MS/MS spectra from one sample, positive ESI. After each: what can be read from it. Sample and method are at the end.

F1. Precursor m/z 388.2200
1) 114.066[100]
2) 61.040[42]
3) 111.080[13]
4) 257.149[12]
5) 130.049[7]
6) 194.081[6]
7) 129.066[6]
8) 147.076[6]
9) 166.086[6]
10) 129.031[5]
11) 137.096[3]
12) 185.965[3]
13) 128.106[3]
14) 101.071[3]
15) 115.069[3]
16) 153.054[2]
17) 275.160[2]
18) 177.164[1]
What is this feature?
By mass alone: 166.086 C9H12NO2+, 147.076 C5H11N2O3+, 130.049 C5H8NO3+, 129.066 C5H9N2O2+, 114.066 C4H8N3O+, 111.080 C7H11O+. No formula scored well. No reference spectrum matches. Elutes at 1.2 min.

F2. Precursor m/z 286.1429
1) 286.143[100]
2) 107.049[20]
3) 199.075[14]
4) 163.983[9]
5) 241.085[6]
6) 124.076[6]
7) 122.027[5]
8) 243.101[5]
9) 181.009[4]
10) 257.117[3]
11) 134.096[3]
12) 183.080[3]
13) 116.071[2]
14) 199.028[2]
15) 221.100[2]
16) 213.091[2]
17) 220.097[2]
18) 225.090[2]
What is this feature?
Ion C17H20NO3+, likely [M+H]+ of C17H19NO3; structure open. Elutes at 1.9 min.
Peaks: 286.143: C17H20NO3+ precursor; 257.117: C16H17O3+ (CH3N lost); 243.101: C15H15O3+ (C2H5N lost); 241.085: C15H13O3+ (C2H7N lost); 225.090: C15H13O2+ (C2H7NO lost); 220.097: C12H14NO3+ (C5H6 lost); 213.091: C14H13O2+ (C3H7NO lost); 199.075: C13H11O2+ (C4H9NO lost); 183.080: C13H11O+; 134.096: C9H12N+; 124.076: C7H10NO+; 116.071: C5H10NO2+; 107.049: C7H7O+

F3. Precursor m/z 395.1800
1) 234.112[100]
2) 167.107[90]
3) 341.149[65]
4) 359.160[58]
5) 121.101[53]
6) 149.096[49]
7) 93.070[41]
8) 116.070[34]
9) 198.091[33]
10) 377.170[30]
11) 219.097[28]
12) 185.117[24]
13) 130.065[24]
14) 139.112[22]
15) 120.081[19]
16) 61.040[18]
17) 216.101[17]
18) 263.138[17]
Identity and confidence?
Ion formula probably C19H27N2O7+. Elutes at 2.4 min.
Peaks: 377.170: C19H25N2O6+ (H2O lost); 359.160: C19H23N2O5+ (2 H2O lost); 341.149: C19H21N2O4+ (3 H2O lost); 263.138: C14H19N2O3+; 234.112: C13H16NO3+; 219.097: C8H15N2O5+; 216.101: C13H14NO2+; 198.091: C13H12NO+; 185.117: C10H17O3+; 167.107: C10H15O2+; 149.096: C10H13O+; 139.112: C9H15O+; 130.065: C9H8N+; 121.101: C9H13+; 120.081: C8H10N+; 116.070: C5H10NO2+; 93.070: C7H9+

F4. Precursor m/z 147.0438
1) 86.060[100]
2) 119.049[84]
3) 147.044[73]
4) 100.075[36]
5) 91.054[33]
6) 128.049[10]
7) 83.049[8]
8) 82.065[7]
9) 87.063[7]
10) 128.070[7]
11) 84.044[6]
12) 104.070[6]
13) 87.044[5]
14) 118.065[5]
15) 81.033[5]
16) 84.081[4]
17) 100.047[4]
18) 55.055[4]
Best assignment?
Ion formula C9H7O2+; adduct and structure open. Elutes at 2.0 min.

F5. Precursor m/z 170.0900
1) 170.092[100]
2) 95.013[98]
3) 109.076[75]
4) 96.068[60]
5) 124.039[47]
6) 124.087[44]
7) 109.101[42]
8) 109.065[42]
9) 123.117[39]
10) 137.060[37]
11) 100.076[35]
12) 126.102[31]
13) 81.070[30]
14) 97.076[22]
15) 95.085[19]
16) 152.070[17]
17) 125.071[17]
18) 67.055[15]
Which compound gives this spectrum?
By mass alone: 100.076 C5H10NO+. No formula scored well. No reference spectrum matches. Elutes at 2.8 min.

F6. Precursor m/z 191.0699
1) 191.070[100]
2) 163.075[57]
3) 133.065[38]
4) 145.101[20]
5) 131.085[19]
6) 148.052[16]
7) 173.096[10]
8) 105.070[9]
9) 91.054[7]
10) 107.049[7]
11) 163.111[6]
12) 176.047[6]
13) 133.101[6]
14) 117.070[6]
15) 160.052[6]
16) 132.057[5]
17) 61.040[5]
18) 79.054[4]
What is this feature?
Tentatively 3,4-Dimethoxycinnamic acid, COc1ccc(C=CC(=O)O)cc1OC or a related isomer (C11H12O4, [M+H-H2O]+). Elutes at 3.0 min.
Candidates for C11H12O4 [M+H-H2O]+, with the chance of each: 3,4-Dimethoxycinnamic acid, COc1ccc(C=CC(=O)O)cc1OC 0.44; 3,5-Dimethoxycinnamic acid, COc1cc(C=CC(=O)O)cc(OC)c1 0.03; something else 0.53
Peaks: 191.070: C11H11O3+ precursor; 176.047: C10H8O3+•; 163.075: C10H11O2+ (CO lost); 160.052: C10H8O2+•; 148.052: C9H8O2+•; 133.065: C9H9O+ (C2H2O2 lost); 117.070: C9H9+ (C2H2O3 lost); 107.049: C7H7O+ (C4H4O2 lost); 105.070: C8H9+ (C3H2O3 lost); 91.054: C7H7+; 79.054: C6H7+

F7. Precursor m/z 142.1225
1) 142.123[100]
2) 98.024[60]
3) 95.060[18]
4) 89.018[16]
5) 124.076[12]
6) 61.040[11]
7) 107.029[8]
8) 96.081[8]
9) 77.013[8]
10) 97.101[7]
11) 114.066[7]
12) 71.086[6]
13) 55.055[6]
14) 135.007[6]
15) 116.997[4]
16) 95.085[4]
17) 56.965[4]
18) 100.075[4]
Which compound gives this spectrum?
Ion C8H16NO+, likely [M+H]+ of C8H15NO; structure open. Elutes at 2.5 min.

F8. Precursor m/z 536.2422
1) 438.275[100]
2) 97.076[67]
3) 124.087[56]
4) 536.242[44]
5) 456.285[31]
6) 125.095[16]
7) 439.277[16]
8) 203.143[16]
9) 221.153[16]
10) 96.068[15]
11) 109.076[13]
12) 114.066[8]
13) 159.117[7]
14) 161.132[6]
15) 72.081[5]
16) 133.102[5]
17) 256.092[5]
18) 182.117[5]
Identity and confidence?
Mass differences fit SO3 to 456.285. By mass alone: 161.132 C12H17+, 159.117 C12H15+, 133.102 C10H13+, 124.087 C6H10N3+, 114.066 C4H8N3O+, 109.076 C6H9N2+, 97.076 C5H9N2+, 72.081 C4H10N+. Candidate ion formulas, none certain: C26H38N3O7S+ 0.08. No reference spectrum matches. Elutes at 2.8 min.

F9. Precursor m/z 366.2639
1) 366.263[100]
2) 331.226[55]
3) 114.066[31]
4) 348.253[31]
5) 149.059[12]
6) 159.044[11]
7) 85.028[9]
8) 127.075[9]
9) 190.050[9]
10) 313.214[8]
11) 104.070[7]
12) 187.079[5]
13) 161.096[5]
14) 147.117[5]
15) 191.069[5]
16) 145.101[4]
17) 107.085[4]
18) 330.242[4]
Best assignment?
Ion formula probably C21H36NO4+. Elutes at 2.0 min.
Peaks: 366.263: C21H36NO4+ precursor; 348.253: C21H34NO3+ (H2O lost); 331.226: C21H31O3+ (H2O + NH3 lost); 330.242: C21H32NO2+ (2 H2O lost); 191.069: C11H11O3+; 161.096: C11H13O+; 159.044: C10H7O2+; 149.059: C9H9O2+; 147.117: C11H15+; 145.101: C11H13+; 127.075: C7H11O2+; 107.085: C8H11+; 85.028: C4H5O2+

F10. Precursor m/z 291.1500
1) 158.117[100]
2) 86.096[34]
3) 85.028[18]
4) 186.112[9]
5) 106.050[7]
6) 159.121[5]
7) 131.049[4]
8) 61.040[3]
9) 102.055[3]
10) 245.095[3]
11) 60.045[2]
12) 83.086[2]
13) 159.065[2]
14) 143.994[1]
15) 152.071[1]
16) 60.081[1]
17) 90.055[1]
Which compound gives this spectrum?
By mass alone: 158.117 C8H16NO2+, 106.050 C3H8NO3+, 86.096 C5H12N+, 85.028 C4H5O2+. No formula scored well. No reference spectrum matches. Elutes at 1.7 min.

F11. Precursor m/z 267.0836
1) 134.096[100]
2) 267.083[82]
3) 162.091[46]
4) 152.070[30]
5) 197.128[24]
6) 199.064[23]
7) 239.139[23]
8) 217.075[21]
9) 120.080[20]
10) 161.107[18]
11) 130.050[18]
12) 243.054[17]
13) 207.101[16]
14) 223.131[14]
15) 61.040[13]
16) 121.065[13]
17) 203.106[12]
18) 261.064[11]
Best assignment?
By mass alone: 130.050 C5H8NO3+, 121.065 C8H9O+, 120.080 C8H10N+. No formula scored well. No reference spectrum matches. Elutes at 2.8 min.

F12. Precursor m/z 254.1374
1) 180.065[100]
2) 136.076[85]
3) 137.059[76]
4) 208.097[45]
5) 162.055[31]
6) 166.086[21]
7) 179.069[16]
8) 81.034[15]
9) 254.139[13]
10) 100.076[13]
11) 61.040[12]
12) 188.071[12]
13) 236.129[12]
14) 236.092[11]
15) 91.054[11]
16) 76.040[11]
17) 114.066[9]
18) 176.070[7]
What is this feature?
Ion formula probably C13H20NO4+. Elutes at 1.5 min.
Candidates for C13H19NO4 [M+H]+, with the chance of each: Hantzsch ester, CCOC(=O)C1=C(C)NC(C)=C(C(=O)OCC)C1 0.30; something else 0.70
Peaks: 254.139: C13H20NO4+ precursor; 236.129: C13H18NO3+ (H2O lost); 208.097: C11H14NO3+ (C2H6O lost); 188.071: C11H10NO2+ (C2H10O2 lost); 180.065: C9H10NO3+ (C4H10O lost); 179.069: C10H11O3+ (C3H9NO lost); 176.070: C10H10NO2+ (C3H10O2 lost); 166.086: C9H12NO2+ (C4H8O2 lost); 137.059: C8H9O2+; 136.076: C8H10NO+; 100.076: C5H10NO+; 91.054: C7H7+; 81.034: C5H5O+; 76.040: C2H6NO2+

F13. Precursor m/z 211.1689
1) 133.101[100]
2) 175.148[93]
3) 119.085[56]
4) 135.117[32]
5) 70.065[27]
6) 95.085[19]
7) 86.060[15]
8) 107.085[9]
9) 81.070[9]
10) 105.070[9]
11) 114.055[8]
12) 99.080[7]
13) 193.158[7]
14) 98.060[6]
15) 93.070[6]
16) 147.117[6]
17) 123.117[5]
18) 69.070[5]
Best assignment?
Mass differences fit 2 H2O to 175.148. By mass alone: 135.117 C10H15+, 123.117 C9H15+, 107.085 C8H11+, 99.080 C6H11O+, 95.085 C7H11+, 93.070 C7H9+, 81.070 C6H9+, 69.070 C5H9+. No formula scored well. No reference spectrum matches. Elutes at 2.9 min.

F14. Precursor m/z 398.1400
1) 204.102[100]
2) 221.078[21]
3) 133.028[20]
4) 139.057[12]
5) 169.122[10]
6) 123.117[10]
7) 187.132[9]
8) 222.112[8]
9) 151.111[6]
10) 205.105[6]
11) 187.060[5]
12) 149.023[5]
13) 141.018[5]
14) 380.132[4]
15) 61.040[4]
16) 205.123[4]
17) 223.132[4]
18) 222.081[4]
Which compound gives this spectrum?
By mass alone: 169.122 C10H17O2+, 151.111 C10H15O+, 123.117 C9H15+. Candidate ion formulas, none certain: C14H28N3O6S2+ 0.26. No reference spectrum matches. Elutes at 2.7 min.

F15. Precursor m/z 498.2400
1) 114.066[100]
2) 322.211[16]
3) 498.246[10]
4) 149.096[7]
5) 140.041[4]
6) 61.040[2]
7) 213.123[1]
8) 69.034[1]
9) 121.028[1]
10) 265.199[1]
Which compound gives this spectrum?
By mass alone: 149.096 C10H13O+, 114.066 C4H8N3O+. Candidate ion formulas, none certain: C18H36N5O11+ 0.21. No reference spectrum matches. Elutes at 1.9 min.

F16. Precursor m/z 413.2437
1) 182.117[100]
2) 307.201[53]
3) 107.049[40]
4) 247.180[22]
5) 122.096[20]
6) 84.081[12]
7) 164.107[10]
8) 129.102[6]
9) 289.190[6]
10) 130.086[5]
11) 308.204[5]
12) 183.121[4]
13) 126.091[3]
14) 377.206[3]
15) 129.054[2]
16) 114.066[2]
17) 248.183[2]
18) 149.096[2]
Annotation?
Ion formula probably C24H33N2O4+. Elutes at 3.0 min.
Peaks: 307.201: C17H27N2O3+; 289.190: C17H25N2O2+; 247.180: C15H23N2O+; 182.117: C10H16NO2+; 164.107: C10H14NO+; 130.086: C6H12NO2+; 129.102: C6H13N2O+; 122.096: C8H12N+; 107.049: C7H7O+; 84.081: C5H10N+

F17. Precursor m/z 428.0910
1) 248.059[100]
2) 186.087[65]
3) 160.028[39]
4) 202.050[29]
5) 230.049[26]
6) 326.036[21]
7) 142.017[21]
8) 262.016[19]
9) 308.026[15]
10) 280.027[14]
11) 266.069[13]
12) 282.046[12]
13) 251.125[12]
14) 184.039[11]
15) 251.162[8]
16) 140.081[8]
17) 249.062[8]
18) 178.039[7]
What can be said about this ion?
Likely calcium adduct ion: CaC16H24N2O7S+. Elutes at 2.5 min.

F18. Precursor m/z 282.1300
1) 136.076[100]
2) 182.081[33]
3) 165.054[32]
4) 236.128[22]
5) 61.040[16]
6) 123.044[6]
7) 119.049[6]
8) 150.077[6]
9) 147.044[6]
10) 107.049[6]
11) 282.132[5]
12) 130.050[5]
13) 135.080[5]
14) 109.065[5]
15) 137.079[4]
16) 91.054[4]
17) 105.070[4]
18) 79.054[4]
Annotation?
By mass alone: 150.077 C6H8N5+. No formula scored well. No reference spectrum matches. Elutes at 2.8 min.

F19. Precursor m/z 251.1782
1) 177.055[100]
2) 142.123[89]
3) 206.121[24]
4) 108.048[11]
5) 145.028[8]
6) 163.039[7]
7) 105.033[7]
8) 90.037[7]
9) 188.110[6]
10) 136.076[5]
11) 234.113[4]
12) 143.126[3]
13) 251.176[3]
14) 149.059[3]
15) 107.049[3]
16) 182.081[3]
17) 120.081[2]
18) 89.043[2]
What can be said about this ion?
Mass differences fit C2H7N to 206.121. No formula scored well. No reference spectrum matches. Elutes at 2.5 min.

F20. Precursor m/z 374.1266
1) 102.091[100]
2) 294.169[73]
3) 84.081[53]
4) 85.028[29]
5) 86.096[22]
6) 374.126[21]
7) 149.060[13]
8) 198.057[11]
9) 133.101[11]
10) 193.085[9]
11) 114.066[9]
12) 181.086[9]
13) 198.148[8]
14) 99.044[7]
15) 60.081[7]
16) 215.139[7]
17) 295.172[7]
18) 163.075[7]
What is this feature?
Ion C16H24NO7S+, likely [M+H]+ of C16H23NO7S; structure open. Elutes at 2.8 min.
Candidates for C16H23NO7S [M+H]+, with the chance of each: O=C(CCCCc1ccc(O)c(OS(=O)(=O)O)c1)N1CCC(O)CC1 0.46; O=C(CCCCc1ccc(O)c(OS(=O)(=O)O)c1)N1CCCC(O)C1 (in silico) 0.03; something else 0.51
Peaks: 374.126: C16H24NO7S+ precursor; 294.169: C16H24NO4+ (SO3 lost); 198.148: C11H20NO2+; 198.057: C9H12NO2S+; 193.085: C11H13O3+; 181.086: C10H13O3+; 163.075: C10H11O2+; 149.060: C9H9O2+; 133.101: C10H13+; 102.091: C5H12NO+; 99.044: C5H7O2+; 86.096: C5H12N+; 85.028: C4H5O2+; 84.081: C5H10N+; 60.081: C3H10N+

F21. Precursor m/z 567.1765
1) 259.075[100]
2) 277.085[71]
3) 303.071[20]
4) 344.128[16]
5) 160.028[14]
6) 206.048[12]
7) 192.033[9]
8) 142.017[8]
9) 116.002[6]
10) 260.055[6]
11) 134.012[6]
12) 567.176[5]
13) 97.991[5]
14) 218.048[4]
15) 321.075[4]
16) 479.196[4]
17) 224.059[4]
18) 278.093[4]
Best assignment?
Candidate ion formulas, none certain: C24H36KN2O9S+ 0.08. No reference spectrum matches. Elutes at 1.5 min.

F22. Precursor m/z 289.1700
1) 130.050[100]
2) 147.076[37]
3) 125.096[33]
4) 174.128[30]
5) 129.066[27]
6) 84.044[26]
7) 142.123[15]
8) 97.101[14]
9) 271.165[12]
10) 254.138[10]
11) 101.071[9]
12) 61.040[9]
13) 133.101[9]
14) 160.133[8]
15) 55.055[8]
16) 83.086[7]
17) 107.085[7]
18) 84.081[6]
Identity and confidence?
By mass alone: 160.133 C8H18NO2+, 142.123 C8H16NO+, 133.101 C10H13+, 129.066 C5H9N2O2+, 107.085 C8H11+, 101.071 C4H9N2O+, 97.101 C7H13+, 84.081 C5H10N+, 84.044 C4H6NO+, 83.086 C6H11+, 55.055 C4H7+. No formula scored well. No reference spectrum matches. Elutes at 2.6 min.

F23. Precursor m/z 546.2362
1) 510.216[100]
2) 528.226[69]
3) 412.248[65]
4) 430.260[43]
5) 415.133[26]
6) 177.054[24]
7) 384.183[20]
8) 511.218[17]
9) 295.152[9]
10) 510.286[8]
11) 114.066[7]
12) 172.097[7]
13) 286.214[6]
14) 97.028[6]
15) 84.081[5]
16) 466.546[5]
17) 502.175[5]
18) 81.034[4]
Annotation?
Mass differences fit H2O to 528.226, 2 H2O to 510.216, C6H10O5 to 384.183. By mass alone: 172.097 C8H14NO3+, 114.066 C4H8N3O+, 97.028 C5H5O2+, 84.081 C5H10N+. No formula scored well. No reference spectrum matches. Elutes at 2.4 min.

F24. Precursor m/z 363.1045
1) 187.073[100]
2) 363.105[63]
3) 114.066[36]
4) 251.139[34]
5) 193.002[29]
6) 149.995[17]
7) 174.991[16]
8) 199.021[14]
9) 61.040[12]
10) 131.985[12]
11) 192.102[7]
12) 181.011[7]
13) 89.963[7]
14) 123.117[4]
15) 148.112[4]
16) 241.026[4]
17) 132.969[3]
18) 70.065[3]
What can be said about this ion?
Ion C16H20NaO8+, likely [M+Na]+ of C16H20O8; structure open. Elutes at 2.1 min.

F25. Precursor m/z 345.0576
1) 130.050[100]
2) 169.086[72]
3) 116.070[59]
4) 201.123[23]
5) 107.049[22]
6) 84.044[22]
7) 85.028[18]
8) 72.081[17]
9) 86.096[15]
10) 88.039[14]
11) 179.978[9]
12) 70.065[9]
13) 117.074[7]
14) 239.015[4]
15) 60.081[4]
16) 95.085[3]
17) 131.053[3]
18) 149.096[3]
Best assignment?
By mass alone: 130.050 C5H8NO3+, 116.070 C5H10NO2+, 107.049 C7H7O+, 88.039 C3H6NO2+, 86.096 C5H12N+, 85.028 C4H5O2+, 84.044 C4H6NO+, 72.081 C4H10N+, 70.065 C4H8N+. Candidate ion formulas, none certain: C13H17N2O5S2+ 0.10. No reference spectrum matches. Elutes at 2.1 min.

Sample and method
Organism or sample type: Homo sapiens
Mass spectrometer: Q Exactive
Preparation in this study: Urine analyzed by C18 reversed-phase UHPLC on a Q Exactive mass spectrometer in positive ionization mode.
Sample metadata: clinical group: type 1 diabetes; material: urine; method: C18 RP-UHPLC positive mode, Q Exactive
Project: SEED Grants - - Urine
Keywords: GNPS, Urine, SEED Grants, Metabolomics
Repository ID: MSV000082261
